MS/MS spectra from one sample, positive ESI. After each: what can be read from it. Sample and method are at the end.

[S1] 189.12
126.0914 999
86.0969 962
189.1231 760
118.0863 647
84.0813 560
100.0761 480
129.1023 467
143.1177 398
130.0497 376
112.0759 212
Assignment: No confident match or formula. It comes off at 49 s.

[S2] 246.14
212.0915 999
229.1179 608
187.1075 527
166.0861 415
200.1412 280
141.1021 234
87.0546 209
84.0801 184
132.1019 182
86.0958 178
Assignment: Small ions: 141.1021 C7H13N2O+, 86.0958 C5H12N+. Commonly read as 86.0958 (leucine or isoleucine immonium), though other structures fit. It comes off at 53 s.

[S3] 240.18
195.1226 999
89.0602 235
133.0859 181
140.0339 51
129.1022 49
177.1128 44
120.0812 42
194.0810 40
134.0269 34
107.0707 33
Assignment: Unknown. It comes off at 60 s.

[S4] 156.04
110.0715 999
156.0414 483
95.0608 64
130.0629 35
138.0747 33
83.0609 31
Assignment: Unassigned. It comes off at 40 s.

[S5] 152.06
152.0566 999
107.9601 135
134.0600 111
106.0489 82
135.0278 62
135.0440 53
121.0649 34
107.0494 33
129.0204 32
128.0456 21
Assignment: Not annotated. It comes off at 35 s.

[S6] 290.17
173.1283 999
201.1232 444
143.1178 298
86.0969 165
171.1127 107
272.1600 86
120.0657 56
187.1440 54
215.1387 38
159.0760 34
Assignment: Small ions: 173.1283 C8H17N2O2+, 171.1127 C8H15N2O2+, 143.1178 C7H15N2O+, 120.0657 C4H10NO3+, 86.0969 C5H12N+. Commonly read as 86.0969 (leucine or isoleucine immonium), though other structures fit. It comes off at 61 s.

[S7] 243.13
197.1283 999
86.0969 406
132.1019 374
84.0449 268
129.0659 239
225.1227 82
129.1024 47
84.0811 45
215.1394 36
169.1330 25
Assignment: Small ions: 132.1019 C6H14NO2+. It comes off at 59 s.

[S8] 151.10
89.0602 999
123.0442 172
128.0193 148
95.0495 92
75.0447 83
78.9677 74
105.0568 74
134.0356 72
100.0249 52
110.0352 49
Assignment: Small ions: 95.0495 C6H7O+. It comes off at 46 s.

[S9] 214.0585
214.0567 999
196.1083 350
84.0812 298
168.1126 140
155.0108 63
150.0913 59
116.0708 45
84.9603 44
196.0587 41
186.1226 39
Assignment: Unknown. It comes off at 32 s.

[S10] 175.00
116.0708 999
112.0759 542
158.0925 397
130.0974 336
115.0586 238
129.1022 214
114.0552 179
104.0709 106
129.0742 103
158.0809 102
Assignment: No confident match or formula. It comes off at 40 s.

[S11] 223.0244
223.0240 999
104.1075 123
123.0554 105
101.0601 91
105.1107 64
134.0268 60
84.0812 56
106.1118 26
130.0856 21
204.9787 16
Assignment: Unknown. It comes off at 30 s.

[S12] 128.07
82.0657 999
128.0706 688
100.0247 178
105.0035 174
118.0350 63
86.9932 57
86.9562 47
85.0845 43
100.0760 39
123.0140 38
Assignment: Small ions: 82.0657 C5H8N+. It comes off at 36 s.

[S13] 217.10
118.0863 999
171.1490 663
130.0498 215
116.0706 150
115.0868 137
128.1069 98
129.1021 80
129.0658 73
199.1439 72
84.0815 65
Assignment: Small ions: 129.1021 C6H13N2O+, 129.0658 C5H9N2O2+, 128.1069 C7H14NO+, 118.0863 C5H12NO2+, 116.0706 C5H10NO2+, 115.0868 C5H11N2O+. It comes off at 53 s.

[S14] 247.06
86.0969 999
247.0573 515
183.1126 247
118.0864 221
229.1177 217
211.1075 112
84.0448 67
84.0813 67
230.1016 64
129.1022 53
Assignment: Small ions: 118.0864 C5H12NO2+, 86.0969 C5H12N+, 84.0813 C5H10N+, 84.0448 C4H6NO+. Commonly read as 86.0969 (leucine or isoleucine immonium), though other structures fit. It comes off at 43 s.

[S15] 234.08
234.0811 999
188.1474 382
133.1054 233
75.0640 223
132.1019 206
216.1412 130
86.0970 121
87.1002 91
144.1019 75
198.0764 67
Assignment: Small ions: 144.1019 C7H14NO2+, 132.1019 C6H14NO2+, 86.0970 C5H12N+. Commonly read as 86.0970 (leucine or isoleucine immonium), though other structures fit. It comes off at 55 s.

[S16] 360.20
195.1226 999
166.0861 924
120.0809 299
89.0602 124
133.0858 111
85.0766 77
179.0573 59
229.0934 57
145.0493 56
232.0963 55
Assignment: Small ions: 133.0858 C6H13O3+, 120.0809 C8H10N+, 89.0602 C4H9O2+, 85.0766 C4H9N2+. Commonly read as 120.0809 (phenylalanine immonium), though other structures fit. It comes off at 61 s.

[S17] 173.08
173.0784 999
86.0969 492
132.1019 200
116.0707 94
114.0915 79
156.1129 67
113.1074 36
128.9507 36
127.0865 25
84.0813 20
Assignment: Small ions: 127.0865 C6H11N2O+, 116.0707 C5H10NO2+. It comes off at 43 s.

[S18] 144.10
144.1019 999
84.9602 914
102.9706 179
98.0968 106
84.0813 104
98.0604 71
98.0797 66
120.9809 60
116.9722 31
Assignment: Small ions: 98.0604 C5H8NO+. It comes off at 38 s.

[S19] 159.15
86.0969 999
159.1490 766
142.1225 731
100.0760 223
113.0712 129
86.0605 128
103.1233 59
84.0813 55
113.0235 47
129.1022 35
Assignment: Small ions: 142.1225 C8H16NO+, 103.1233 C5H15N2+, 100.0760 C5H10NO+, 86.0969 C5H12N+, 86.0605 C4H8NO+, 84.0813 C5H10N+. Commonly read as 86.0969 (leucine or isoleucine immonium), though other structures fit. It comes off at 44 s.

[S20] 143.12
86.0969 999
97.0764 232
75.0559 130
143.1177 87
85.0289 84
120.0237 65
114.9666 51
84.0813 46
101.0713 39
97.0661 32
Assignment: Small ions: 97.0764 C5H9N2+, 86.0969 C5H12N+, 75.0559 C2H7N2O+. Commonly read as 86.0969 (leucine or isoleucine immonium), though other structures fit. It comes off at 66 s.

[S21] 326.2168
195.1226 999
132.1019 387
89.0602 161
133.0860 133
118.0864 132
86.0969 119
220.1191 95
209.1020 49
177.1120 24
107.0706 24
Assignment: Small ions: 133.0860 C6H13O3+, 132.1019 C6H14NO2+, 118.0864 C5H12NO2+, 89.0602 C4H9O2+, 86.0969 C5H12N+. Commonly read as 89.0602 (polyethylene glycol unit), though other structures fit. It comes off at 64 s.

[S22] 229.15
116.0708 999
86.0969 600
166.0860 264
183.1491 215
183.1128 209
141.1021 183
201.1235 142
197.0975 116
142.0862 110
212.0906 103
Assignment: Small ions: 86.0969 C5H12N+. Commonly read as 86.0969 (leucine or isoleucine immonium), though other structures fit. It comes off at 64 s.

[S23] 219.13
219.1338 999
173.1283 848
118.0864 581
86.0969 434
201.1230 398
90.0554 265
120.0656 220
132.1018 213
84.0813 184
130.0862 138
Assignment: Unknown. It comes off at 33 s.

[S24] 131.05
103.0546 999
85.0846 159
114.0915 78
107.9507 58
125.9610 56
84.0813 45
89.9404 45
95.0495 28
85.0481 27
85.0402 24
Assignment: Small ions: 103.0546 C8H7+. It comes off at 60 s.

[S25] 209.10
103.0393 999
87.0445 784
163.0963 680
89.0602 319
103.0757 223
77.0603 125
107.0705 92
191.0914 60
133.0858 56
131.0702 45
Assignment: Small ions: 133.0858 C6H13O3+. It comes off at 62 s.

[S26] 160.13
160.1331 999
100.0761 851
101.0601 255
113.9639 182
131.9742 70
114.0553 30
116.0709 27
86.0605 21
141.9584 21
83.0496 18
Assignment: No annotation. It comes off at 64 s.

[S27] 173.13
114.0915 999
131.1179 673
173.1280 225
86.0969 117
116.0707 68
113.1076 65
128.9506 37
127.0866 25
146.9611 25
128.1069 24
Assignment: Small ions: 131.1179 C6H15N2O+, 116.0707 C5H10NO2+, 114.0915 C6H12NO+, 113.1076 C6H13N2+, 86.0969 C5H12N+. It comes off at 53 s.

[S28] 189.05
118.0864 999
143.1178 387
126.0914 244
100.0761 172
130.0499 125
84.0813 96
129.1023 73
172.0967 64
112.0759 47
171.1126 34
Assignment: Small ions: 130.0499 C5H8NO3+. It comes off at 44 s.

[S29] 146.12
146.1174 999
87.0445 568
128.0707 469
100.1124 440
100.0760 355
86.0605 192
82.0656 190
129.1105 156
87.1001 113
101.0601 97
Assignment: Small ions: 87.0445 C4H7O2+, 86.0605 C4H8NO+. It comes off at 39 s.

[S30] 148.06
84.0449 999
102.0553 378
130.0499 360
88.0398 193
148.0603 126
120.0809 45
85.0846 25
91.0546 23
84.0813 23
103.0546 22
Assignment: Small ions: 130.0499 C5H8NO3+, 102.0553 C4H8NO2+, 88.0398 C3H6NO2+, 84.0449 C4H6NO+. Commonly read as 84.0449 (glutamate or glutamine fragment), though other structures fit. It comes off at 57 s.

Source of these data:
Organism or sample type: Homo sapiens
Instrument: Q Exactive
Study design: Fecal samples from participants of a citizen-science gut microbiome project (American Gut and UK gut) were analysed by mass spectrometry.
Run details: material: feces; method: Q Exactive
Project: AMG SeedGrant
Repository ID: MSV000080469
